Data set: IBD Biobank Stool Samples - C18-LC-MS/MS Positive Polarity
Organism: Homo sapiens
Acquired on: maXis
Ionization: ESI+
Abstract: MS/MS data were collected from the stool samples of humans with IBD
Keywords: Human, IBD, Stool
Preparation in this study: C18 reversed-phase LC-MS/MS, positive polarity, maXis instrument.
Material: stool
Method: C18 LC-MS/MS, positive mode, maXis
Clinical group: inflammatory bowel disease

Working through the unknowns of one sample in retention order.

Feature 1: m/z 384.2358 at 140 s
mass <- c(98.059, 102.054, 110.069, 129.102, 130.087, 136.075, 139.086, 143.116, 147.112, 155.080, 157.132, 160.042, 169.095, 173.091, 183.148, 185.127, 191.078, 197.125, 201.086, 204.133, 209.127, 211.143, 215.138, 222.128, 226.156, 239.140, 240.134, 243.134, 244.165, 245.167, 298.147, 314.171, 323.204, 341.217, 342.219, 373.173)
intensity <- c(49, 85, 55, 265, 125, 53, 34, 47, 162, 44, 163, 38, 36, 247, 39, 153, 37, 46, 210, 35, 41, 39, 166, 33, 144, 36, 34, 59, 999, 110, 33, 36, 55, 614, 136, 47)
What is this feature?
Small ions: 147.112 C6H15N2O2+, 130.087 C6H12NO2+, 102.054 C4H8NO2+.

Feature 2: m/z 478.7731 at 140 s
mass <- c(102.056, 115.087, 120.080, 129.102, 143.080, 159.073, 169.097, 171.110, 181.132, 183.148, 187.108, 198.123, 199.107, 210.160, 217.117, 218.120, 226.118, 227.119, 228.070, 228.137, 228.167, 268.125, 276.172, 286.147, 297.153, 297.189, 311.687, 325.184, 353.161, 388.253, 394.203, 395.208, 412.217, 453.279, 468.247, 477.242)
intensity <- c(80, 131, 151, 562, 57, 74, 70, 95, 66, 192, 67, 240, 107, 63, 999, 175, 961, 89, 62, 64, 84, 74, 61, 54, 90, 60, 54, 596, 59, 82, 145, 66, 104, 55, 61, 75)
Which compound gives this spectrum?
Small ions: 120.080 C8H10N+, 115.087 C5H11N2O+, 102.056 C4H8NO2+. Often a marker: 120.080 (phenylalanine immonium); isomers are possible.

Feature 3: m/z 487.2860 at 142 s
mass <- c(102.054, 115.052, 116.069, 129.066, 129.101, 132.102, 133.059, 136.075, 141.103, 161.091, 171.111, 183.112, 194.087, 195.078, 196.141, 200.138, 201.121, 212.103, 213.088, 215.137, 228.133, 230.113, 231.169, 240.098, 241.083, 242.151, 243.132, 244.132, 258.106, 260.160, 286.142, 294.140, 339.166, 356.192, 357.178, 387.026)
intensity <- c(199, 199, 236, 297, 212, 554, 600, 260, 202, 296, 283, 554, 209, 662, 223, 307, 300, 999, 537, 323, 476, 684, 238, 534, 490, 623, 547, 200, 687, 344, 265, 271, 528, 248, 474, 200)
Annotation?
Small ions: 161.091 C6H13N2O3+, 141.103 C7H13N2O+, 102.054 C4H8NO2+.

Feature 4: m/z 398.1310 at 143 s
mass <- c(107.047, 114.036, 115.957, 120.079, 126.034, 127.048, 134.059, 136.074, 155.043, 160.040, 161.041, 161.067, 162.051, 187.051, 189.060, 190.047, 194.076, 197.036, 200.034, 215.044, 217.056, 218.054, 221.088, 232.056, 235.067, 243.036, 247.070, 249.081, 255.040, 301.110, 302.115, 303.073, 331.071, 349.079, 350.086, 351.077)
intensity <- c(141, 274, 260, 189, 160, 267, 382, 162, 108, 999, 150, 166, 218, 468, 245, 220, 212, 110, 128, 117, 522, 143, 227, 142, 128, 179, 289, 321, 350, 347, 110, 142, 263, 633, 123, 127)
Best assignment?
Main product ions: 349.079 C17H12F3N2O3+, 331.071 C17H10F3N2O2+, 255.040 C16H6F3+, 217.056 C12H7F2N2+, 127.048 C3H6F3N2+, 114.036 C2H6F2NO2+. Best ion formula, uncertain: C18H19F3N3O4+. Estimated probability 0.54.

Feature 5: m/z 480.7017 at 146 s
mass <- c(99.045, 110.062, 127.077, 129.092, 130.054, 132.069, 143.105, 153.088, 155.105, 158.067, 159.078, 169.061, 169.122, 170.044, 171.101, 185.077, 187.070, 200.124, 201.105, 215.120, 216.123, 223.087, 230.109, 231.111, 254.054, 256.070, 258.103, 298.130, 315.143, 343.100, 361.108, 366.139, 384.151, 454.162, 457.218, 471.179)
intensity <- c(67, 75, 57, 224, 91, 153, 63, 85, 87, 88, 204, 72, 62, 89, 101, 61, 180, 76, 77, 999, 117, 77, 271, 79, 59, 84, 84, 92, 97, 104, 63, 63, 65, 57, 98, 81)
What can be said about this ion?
Small ions: 129.092 C7H13O2+, 99.045 C5H7O2+.

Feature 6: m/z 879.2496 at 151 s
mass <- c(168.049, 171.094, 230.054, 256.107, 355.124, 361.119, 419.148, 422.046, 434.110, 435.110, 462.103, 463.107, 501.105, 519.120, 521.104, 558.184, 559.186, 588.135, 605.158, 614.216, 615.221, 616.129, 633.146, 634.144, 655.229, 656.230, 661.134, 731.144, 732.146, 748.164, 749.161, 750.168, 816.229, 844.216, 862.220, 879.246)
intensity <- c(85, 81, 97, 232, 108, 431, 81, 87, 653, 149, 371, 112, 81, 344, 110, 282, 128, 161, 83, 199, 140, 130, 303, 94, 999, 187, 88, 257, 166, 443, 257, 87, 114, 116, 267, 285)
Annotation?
Losses from the precursor: NH3 to 862.220, H2O + NH3 to 844.216.

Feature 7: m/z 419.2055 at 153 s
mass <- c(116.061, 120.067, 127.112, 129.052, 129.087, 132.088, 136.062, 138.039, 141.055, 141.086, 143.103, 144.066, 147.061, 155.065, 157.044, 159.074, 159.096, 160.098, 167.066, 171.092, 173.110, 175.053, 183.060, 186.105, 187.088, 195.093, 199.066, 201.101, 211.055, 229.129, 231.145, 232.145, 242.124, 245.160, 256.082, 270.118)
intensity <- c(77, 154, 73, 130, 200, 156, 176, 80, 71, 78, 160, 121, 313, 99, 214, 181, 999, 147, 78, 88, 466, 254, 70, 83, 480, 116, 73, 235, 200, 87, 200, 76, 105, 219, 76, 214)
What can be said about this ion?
Small ions: 144.066 C6H10NO3+.

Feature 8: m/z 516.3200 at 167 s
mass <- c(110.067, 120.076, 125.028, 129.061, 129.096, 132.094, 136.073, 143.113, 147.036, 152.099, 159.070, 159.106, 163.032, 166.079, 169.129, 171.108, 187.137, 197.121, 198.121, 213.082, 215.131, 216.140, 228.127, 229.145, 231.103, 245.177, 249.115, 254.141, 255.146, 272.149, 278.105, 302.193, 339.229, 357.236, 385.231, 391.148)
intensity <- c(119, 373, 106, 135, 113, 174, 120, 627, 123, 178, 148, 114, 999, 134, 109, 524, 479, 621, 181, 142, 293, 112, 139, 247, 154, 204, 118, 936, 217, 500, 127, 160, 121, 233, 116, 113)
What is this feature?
Best ion formula, uncertain: C27H42N5O5+. Another ion of the same compound would help confirm this. Estimated probability 0.58.

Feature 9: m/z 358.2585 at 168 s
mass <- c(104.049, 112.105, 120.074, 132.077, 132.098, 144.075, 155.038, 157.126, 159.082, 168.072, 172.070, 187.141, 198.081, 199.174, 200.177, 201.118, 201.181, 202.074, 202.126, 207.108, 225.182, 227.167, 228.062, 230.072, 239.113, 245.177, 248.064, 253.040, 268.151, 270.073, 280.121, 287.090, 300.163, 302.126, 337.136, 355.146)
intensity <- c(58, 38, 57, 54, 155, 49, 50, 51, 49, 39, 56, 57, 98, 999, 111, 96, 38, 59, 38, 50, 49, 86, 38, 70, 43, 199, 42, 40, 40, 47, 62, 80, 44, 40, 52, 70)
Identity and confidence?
Best ion formula, uncertain: C19H36NO5+. Much of the strong signal is not assigned to this ion.

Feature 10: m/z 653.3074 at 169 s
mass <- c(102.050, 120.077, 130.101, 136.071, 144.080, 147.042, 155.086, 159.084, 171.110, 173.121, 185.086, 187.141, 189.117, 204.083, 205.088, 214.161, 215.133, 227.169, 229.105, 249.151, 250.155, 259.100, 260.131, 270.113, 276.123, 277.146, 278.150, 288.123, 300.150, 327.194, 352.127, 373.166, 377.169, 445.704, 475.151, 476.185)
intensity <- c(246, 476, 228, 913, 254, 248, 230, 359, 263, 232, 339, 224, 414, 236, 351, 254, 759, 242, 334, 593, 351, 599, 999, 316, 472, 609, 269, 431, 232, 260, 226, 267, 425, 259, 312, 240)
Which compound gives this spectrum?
Small ions: 155.086 C12H11+, 144.080 C10H10N+.

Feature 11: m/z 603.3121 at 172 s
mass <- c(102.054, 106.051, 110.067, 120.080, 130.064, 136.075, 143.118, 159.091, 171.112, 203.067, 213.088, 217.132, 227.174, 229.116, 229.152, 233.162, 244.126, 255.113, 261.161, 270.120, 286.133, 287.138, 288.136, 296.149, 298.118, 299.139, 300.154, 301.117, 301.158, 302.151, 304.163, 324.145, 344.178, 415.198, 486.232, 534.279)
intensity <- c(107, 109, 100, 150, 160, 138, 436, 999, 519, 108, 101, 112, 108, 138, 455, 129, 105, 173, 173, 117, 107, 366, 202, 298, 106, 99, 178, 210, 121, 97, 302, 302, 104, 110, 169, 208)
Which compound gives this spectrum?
Best ion formula, uncertain: C29H43N6O8+. Estimated probability 0.52.

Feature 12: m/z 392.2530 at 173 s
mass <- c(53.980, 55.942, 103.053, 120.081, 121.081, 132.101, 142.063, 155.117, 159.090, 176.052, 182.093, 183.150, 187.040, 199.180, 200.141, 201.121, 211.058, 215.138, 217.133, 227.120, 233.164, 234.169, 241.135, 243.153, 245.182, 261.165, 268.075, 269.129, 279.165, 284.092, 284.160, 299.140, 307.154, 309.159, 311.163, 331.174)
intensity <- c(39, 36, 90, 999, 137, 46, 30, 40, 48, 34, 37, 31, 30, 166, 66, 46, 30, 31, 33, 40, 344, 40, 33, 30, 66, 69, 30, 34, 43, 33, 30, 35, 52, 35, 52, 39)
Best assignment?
Assigned ions: 233.164 C14H21N2O+, 120.081 C8H10N+. C21H34N3O4+; most likely C21H33N3O4 as [M+H]+. No structure assigned. Class: Polypeptides. Estimated probability 0.99.
Candidates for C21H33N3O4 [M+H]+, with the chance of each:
Phe-Leu-Ile, CCC(C)C(NC(=O)C(CC(C)C)NC(=O)C(N)Cc1ccccc1)C(=O)O 10%
Phe-Ile-Ile, CCC(C)C(NC(=O)C(NC(=O)C(N)Cc1ccccc1)C(C)CC)C(=O)O 8%
Phe-Leu-Leu, CC(C)CC(NC(=O)C(CC(C)C)NC(=O)C(N)Cc1ccccc1)C(=O)O 5%
Phe-Ile-Leu, CCC(C)C(NC(=O)C(N)Cc1ccccc1)C(=O)NC(CC(C)C)C(=O)O 4%
other 73%

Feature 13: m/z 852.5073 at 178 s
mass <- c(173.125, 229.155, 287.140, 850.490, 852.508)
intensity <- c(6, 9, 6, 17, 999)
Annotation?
Best ion formula, uncertain: C44H71N5NaO10+.

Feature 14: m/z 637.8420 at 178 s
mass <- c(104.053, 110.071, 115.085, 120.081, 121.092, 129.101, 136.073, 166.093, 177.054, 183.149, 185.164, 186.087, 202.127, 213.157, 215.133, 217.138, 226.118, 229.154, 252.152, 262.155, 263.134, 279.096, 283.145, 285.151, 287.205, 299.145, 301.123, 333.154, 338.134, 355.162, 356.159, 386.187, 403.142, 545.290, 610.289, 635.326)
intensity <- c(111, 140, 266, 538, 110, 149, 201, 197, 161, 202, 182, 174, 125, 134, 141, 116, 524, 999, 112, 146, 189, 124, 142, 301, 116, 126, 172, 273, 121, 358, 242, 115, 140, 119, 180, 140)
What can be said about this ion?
Small ions: 120.081 C8H10N+, 115.085 C5H11N2O+. Often a marker: 120.081 (phenylalanine immonium); isomers are possible.

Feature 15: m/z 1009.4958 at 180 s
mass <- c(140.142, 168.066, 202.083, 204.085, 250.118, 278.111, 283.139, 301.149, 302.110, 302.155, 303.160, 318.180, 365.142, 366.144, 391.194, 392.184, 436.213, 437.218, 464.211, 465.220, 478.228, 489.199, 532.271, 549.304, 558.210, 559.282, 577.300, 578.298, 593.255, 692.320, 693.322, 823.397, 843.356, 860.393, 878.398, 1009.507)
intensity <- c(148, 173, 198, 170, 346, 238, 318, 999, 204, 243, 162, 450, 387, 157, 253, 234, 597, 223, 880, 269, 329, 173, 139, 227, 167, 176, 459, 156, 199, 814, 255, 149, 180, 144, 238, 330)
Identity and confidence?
Small ions: 168.066 C8H10NO3+, 140.142 C9H18N+.

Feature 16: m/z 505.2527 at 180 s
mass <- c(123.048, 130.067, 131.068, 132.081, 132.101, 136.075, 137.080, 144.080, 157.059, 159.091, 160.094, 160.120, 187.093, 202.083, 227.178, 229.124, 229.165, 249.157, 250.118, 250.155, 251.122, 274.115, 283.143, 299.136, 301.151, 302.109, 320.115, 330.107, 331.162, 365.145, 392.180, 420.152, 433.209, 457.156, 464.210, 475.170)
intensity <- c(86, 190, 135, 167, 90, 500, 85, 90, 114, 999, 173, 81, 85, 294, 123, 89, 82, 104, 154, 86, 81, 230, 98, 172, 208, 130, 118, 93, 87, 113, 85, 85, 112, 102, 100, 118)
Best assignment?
Small ions: 159.091 C10H11N2+, 144.080 C10H10N+, 132.081 C9H10N+. Often a marker: 159.091 (tryptophan immonium); isomers are possible.
